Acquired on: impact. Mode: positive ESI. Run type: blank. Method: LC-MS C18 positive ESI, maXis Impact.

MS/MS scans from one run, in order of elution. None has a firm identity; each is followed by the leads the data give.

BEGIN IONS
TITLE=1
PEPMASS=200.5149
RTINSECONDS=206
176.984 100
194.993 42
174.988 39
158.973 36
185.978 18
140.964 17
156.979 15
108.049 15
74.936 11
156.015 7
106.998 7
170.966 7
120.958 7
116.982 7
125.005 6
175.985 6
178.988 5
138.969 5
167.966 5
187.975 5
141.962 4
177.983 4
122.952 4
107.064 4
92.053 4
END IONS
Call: Reads as inorganic or metal-containing ion.

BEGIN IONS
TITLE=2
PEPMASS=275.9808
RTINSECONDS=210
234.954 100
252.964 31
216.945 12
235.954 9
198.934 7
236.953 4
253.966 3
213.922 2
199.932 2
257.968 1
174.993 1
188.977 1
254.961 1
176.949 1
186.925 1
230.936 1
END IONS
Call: Reads as inorganic or metal-containing ion.

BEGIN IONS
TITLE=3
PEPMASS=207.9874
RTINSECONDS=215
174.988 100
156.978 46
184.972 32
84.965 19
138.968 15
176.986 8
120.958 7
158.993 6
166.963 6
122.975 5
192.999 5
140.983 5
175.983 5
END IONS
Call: Reads as inorganic or metal-containing ion.

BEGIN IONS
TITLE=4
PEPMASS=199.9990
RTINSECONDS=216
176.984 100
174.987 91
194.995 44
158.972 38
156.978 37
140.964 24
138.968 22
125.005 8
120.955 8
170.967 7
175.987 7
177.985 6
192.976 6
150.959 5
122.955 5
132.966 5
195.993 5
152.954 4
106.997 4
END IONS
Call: Reads as inorganic or metal-containing ion.

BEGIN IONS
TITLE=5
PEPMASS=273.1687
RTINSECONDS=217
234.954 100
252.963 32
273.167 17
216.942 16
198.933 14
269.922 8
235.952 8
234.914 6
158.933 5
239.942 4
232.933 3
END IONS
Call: Reads as inorganic or metal-containing ion.

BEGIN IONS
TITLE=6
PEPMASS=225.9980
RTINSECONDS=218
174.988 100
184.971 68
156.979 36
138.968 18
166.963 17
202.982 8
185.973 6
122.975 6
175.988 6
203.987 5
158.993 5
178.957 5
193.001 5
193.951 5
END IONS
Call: Reads as inorganic or metal-containing ion.

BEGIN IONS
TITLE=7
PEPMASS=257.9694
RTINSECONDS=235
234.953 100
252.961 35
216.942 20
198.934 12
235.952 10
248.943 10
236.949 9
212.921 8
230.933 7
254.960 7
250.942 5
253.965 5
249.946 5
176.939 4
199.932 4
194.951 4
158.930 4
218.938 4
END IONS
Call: Reads as inorganic or metal-containing ion.

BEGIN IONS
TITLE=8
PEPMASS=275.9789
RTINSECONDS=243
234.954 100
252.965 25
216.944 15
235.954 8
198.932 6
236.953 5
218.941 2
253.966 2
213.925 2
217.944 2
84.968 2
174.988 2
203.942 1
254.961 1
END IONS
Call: Reads as inorganic or metal-containing ion.

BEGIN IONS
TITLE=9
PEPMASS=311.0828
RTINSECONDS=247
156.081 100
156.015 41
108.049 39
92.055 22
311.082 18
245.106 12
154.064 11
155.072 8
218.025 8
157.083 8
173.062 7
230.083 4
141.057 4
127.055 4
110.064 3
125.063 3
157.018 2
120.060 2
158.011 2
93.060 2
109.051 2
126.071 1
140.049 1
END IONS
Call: Likely Sulfadimethoxine, COc1cc(NS(=O)(=O)c2ccc(N)cc2)nc(OC)n1 (C12H14N4O4S, [M+H]+). Likely class: Benzene and substituted derivatives.
Peak formulas, by exact mass: 311.082 C12H15N4O4S+ precursor; 245.106 C12H13N4O2+ (loss of H2O2S); 218.025 C6H8N3O4S+ (loss of C6H7N); 156.081 C11H10N+ (loss of CH5N3O4S); 155.072 C8H11O3+ (loss of C4H4N4OS); 141.057 C7H9O3+ (loss of C5H6N4OS); 108.049 C3H10NOS+; 92.055 C3H10NS+
Structure candidates for C12H14N4O4S [M+H]+, most likely first: Sulfadimethoxine, COc1cc(NS(=O)(=O)c2ccc(N)cc2)nc(OC)n1, p=0.79; sulphamoprine, COc1cc(OC)nc(NS(=O)(=O)c2ccc(N)cc2)n1, p=0.09; Sulfadoxine, COc1ncnc(NS(=O)(=O)c2ccc(N)cc2)c1OC, p=0.05; something else, p=0.07

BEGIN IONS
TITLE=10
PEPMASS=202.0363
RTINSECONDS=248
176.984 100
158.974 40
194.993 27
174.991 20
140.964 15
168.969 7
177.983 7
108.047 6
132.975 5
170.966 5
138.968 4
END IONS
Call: Reads as inorganic or metal-containing ion.

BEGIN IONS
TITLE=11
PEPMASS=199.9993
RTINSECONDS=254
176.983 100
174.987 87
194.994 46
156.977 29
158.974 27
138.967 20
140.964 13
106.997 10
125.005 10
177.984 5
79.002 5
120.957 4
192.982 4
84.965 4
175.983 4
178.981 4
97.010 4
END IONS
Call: Reads as inorganic or metal-containing ion.

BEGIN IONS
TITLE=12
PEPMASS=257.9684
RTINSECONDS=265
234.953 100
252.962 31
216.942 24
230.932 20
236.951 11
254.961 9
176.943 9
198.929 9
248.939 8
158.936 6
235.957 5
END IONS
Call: Reads as inorganic or metal-containing ion.

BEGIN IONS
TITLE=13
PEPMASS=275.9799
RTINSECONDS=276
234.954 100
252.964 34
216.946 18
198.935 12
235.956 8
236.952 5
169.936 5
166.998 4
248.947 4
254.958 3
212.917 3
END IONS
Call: Reads as inorganic or metal-containing ion.

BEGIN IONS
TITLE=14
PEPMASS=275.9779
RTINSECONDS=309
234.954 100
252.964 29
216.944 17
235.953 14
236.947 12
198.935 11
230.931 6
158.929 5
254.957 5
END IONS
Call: Reads as inorganic or metal-containing ion.

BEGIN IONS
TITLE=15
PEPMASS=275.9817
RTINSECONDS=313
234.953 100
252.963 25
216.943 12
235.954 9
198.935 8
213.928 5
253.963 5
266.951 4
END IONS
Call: Reads as inorganic or metal-containing ion.

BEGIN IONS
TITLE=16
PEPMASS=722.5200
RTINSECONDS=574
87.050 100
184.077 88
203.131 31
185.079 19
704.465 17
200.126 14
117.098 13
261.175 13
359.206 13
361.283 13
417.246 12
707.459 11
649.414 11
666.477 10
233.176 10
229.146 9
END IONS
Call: Ion formula probably C41H73NO7P+.

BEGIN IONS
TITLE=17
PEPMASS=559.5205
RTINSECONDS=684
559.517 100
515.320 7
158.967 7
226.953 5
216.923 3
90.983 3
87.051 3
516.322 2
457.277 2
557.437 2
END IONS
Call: Reads as inorganic or metal-containing ion.

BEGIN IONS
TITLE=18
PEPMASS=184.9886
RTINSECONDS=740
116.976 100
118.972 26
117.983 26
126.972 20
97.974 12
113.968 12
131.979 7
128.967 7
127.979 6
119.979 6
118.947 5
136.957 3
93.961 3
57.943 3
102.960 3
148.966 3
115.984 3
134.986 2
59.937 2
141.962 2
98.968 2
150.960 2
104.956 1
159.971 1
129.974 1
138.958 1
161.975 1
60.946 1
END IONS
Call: Reads as inorganic or metal-containing ion.

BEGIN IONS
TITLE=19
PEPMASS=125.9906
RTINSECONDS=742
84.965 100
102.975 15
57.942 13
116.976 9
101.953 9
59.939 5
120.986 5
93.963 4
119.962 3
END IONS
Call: Reads as inorganic or metal-containing ion.
